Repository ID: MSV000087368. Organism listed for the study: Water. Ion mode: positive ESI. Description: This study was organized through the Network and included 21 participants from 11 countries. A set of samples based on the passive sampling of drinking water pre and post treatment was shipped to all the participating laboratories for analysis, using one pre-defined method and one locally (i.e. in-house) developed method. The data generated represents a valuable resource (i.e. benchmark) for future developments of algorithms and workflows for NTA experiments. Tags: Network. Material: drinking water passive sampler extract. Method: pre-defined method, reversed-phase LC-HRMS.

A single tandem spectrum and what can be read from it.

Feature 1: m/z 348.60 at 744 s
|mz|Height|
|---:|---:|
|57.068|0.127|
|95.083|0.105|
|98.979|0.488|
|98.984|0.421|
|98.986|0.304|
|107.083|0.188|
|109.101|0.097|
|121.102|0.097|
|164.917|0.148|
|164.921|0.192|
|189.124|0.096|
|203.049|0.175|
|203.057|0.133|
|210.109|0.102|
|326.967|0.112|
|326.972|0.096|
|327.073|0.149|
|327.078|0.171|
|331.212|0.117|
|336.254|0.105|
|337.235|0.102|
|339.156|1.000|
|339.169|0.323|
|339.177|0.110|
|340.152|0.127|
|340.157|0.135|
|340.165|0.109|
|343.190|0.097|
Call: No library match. No formula scored well. Low-mass fragments fit 109.101 C8H13+.
